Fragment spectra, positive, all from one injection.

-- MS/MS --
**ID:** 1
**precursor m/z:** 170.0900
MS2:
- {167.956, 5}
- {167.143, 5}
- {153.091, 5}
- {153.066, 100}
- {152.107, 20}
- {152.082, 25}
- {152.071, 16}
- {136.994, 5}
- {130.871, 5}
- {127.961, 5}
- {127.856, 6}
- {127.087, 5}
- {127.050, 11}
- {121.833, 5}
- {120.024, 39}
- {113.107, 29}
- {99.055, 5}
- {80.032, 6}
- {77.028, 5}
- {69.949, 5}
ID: Formula: undetermined. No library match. It comes off at 12.2 min.

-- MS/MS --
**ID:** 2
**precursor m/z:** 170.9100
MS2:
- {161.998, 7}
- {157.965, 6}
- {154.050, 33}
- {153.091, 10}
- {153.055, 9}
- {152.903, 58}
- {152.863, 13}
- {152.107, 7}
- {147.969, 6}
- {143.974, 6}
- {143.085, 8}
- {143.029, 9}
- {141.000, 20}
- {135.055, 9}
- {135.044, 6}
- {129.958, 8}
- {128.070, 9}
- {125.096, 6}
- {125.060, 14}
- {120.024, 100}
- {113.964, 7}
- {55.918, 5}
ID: Likely inorganic or metal-containing ion. (p = 0.80). It comes off at 11.3 min.

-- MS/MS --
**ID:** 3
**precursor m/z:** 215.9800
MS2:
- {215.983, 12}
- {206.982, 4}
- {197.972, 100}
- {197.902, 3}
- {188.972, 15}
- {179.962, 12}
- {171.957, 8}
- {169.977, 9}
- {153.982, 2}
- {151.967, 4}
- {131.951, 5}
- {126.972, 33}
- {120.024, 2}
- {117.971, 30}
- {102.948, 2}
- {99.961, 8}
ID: Likely inorganic or metal-containing ion. (p = 0.80). It comes off at 10.4 min.

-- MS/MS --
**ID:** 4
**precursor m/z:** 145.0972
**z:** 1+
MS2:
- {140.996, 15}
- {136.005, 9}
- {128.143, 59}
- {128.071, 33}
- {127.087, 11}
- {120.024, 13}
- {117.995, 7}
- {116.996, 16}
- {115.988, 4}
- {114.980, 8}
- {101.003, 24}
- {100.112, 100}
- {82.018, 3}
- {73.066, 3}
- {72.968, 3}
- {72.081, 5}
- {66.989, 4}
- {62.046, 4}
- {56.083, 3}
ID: Likely formula C6H12N2O2 ([M+H]+, ion C6H13N2O2+). Much of the strong signal is not assigned to this ion. It comes off at 13.9 min.

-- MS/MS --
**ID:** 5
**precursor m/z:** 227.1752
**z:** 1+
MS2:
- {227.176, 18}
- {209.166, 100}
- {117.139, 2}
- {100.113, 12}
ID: Likely formula C12H22N2O2 ([M+H]+, ion C12H23N2O2+). (p = 0.80). It comes off at 12.5 min.
Possible structures for C12H22N2O2 [M+H]+ (probability): 1,8-diazacyclotetradecane-2,7-dione, O=C1CCCCC(=O)NCCCCCCN1 12%; none of these 88%
Annotated peaks: 100.113: C6H14N+; 209.166: C12H21N2O+ loss of H2O; 227.176: C12H23N2O2+ (precursor)

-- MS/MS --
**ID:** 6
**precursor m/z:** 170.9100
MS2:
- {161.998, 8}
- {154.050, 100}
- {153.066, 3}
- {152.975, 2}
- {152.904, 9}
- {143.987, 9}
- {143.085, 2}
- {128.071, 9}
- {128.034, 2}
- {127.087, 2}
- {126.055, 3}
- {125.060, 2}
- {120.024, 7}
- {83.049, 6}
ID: Likely inorganic or metal-containing ion. This scan alone may not settle the call. (p = 0.78). It comes off at 10.2 min.

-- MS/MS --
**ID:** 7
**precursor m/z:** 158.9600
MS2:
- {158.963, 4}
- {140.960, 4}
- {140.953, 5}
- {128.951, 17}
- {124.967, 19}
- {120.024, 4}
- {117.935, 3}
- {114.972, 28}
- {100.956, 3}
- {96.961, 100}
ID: Likely inorganic or metal-containing ion. (p = 0.80). It comes off at 10.8 min.

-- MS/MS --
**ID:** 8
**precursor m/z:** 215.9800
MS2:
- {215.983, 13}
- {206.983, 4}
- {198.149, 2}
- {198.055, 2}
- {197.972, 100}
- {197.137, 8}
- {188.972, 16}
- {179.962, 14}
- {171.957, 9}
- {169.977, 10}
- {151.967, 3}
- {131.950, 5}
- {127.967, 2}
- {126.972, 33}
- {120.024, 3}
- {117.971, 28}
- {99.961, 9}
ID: Likely inorganic or metal-containing ion. (p = 0.80). It comes off at 9.9 min.

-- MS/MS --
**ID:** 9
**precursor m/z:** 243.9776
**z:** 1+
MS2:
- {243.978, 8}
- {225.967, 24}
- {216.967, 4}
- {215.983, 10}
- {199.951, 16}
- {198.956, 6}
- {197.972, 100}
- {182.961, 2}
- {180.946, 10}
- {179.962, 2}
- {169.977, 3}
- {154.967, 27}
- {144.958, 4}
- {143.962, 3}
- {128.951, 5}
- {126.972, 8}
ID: Likely inorganic or metal-containing ion. (p = 0.80). It comes off at 10.7 min.

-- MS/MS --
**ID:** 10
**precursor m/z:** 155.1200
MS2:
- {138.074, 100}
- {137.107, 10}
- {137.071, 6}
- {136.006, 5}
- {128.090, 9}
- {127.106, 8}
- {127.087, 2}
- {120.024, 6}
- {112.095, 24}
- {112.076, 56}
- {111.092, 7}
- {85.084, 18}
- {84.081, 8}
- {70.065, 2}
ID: Formula: undetermined. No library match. It comes off at 14.3 min.

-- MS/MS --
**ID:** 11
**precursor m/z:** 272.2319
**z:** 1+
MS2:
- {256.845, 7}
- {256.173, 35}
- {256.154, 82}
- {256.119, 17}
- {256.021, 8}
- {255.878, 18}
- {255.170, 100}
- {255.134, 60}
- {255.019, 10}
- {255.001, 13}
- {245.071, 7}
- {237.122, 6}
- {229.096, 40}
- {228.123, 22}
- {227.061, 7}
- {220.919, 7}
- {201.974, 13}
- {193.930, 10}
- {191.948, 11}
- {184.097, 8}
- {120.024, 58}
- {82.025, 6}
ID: Ion formula C14H30N3O2+; adduct and structure open. This scan alone may not settle the call. Much of the strong signal is not assigned to this ion. It comes off at 11.9 min.

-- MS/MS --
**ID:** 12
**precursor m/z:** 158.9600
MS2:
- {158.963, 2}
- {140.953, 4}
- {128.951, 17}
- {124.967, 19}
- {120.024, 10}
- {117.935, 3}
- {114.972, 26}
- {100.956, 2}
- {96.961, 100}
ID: Likely inorganic or metal-containing ion. (p = 0.80). It comes off at 11.4 min.

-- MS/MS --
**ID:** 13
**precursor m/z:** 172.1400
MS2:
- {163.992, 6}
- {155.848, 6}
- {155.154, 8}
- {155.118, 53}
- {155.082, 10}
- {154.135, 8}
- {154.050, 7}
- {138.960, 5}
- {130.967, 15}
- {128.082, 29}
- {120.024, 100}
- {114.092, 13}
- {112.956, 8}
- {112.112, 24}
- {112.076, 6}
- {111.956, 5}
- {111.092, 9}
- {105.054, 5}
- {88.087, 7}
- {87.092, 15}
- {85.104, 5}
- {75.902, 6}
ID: Formula: undetermined. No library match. It comes off at 11.6 min.

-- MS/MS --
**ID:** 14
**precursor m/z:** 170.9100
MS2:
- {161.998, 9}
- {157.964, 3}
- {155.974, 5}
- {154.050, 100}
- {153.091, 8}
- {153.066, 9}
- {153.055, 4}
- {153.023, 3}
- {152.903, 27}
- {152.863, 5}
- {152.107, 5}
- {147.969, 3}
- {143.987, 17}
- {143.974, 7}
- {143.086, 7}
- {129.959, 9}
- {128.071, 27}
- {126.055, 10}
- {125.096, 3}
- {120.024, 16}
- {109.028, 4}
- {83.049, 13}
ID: Likely inorganic or metal-containing ion. This scan alone may not settle the call. (p = 0.78). It comes off at 10.7 min.

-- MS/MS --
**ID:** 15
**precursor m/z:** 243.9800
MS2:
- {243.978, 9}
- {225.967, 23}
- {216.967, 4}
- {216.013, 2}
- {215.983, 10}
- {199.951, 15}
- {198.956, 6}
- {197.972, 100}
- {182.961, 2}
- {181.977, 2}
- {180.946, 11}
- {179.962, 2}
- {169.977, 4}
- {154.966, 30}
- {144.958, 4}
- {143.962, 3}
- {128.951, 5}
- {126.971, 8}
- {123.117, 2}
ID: Likely inorganic or metal-containing ion. (p = 0.80). It comes off at 10.1 min.

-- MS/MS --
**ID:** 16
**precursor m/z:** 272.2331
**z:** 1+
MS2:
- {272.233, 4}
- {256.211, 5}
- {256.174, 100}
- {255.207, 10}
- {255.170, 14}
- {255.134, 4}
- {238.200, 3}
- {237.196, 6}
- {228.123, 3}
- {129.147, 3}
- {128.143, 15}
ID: Mass differences fit NH3 to 255.207. Low-mass fragments fit 128.143 C8H18N+. Formula: undetermined. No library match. It comes off at 13.0 min.

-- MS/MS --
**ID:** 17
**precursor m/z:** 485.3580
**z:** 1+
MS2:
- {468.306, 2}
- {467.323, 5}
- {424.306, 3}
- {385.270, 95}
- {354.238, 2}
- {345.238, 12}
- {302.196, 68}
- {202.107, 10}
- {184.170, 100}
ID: Candidate ion formulas, none certain: C26H49N2O6+, score 0.38. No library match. It comes off at 13.8 min.

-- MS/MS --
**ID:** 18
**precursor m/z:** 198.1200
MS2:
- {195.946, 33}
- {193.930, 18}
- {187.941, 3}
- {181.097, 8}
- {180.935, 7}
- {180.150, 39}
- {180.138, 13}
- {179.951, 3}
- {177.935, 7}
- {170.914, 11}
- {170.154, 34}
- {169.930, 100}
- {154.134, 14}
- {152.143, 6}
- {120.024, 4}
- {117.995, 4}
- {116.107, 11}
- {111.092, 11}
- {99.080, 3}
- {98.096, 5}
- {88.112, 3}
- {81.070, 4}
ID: Low-mass fragments fit 152.143 C10H18N+. Formula: undetermined. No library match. It comes off at 13.5 min.

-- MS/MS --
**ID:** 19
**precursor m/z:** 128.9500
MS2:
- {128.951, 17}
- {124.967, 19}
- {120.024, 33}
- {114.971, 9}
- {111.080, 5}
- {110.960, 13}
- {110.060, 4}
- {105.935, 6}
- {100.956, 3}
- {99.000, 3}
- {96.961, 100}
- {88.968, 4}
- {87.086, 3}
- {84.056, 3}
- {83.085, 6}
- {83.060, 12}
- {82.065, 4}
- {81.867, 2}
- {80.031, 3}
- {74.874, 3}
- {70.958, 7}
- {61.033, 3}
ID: Likely inorganic or metal-containing ion. (p = 0.80). It comes off at 10.7 min.

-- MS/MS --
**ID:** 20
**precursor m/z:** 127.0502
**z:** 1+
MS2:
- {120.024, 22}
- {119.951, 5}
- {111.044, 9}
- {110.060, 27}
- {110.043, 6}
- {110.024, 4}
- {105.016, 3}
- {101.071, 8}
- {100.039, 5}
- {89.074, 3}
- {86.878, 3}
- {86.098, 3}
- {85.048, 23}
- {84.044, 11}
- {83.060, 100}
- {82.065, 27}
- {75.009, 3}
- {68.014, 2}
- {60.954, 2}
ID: Likely formula C5H6N2O2 ([M+H]+, ion C5H7N2O2+). (p = 0.85). It comes off at 10.4 min.
Annotated peaks: 83.060: C4H7N2+ loss of CO2; 84.044: C4H6NO+ loss of HNCO; 100.039: C4H6NO2+ loss of HCN

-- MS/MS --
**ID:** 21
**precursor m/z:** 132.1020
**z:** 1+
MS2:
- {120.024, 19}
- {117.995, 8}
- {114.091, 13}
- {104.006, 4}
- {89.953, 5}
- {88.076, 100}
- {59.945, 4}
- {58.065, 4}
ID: Likely formula C6H13NO2 ([M+H]+, ion C6H14NO2+). (p = 0.86). It comes off at 14.1 min.
Possible structures for C6H13NO2 [M+H]+ (probability): 4-(2-Hydroxyethyl)morpholine, OCCN1CCOCC1 41%; none of these 59%
Annotated peaks: 88.076: C4H10NO+ loss of C2H4O; 114.091: C6H12NO+ loss of H2O

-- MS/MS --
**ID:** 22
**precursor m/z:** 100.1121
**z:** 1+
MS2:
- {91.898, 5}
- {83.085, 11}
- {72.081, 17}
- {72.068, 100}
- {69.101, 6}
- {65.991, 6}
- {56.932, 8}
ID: Ion formula C6H14N+; adduct and structure open. May be an in-source fragment. Much of the strong signal is not assigned to this ion. It comes off at 14.1 min.

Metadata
Source given for the study: environmental samples
Instrument: LTQ Orbitrap Velos Pro
Microcosm type: abiotic
Time: day 7
Setting: Laurel stream
Treatment: DBNPA biocide
Health: hydraulic fracturing impacted
Material: stream water
Title: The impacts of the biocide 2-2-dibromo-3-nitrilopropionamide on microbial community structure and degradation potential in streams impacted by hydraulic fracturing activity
